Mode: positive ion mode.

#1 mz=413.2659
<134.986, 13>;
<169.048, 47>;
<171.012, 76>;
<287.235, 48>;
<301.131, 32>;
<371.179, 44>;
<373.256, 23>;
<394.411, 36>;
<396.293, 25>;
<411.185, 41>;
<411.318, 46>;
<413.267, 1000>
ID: The ion is C24H38NaO4+. A better scan would help confirm this. Elutes at 8.4 min.

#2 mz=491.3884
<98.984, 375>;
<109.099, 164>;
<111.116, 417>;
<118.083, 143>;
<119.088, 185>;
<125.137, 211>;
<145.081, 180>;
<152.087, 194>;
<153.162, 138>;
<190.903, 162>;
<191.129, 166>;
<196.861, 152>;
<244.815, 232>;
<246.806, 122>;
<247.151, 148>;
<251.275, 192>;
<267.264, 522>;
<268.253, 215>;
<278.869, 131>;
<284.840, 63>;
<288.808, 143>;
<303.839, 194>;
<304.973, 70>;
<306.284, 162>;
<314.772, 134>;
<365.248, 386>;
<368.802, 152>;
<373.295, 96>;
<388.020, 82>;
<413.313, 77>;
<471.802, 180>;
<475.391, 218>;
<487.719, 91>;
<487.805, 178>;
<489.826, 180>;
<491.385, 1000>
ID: Low-mass fragments fit 153.162 C11H21+, 111.116 C8H15+. Elutes at 8.8 min.

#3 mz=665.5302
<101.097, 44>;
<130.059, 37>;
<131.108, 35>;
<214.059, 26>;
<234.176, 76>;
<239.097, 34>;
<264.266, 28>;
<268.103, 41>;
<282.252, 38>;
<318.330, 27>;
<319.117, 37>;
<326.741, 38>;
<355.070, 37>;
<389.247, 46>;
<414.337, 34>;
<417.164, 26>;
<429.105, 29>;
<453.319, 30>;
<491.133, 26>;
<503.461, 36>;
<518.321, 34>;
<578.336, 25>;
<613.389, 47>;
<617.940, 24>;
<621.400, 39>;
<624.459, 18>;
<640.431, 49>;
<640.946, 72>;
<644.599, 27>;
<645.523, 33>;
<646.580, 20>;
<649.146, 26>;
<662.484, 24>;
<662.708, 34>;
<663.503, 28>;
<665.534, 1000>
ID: Losses from the precursor: HF to 645.523. Low-mass fragments fit 131.108 C7H15O2+. Elutes at 9.1 min.

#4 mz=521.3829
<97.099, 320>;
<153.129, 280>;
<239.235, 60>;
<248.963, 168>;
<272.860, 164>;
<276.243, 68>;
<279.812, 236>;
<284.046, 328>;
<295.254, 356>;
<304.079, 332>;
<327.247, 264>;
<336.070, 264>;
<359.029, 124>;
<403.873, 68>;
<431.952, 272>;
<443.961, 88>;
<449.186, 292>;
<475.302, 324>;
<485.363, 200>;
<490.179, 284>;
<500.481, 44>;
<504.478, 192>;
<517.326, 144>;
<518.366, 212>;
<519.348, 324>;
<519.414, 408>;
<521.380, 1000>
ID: Losses from the precursor: 2 H2O to 485.363. Low-mass fragments fit 97.099 C7H13+. Elutes at 9.3 min.

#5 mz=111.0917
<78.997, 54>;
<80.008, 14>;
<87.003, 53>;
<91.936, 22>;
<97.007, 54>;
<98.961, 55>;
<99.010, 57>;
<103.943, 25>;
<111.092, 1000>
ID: Ion formula probably C6H11N2+. Elutes at 10.0 min.

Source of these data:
Species: Homo sapiens
MS platform: maXis
Preparation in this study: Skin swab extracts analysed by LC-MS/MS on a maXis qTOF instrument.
Material: skin swab extract
Project: skin swabs
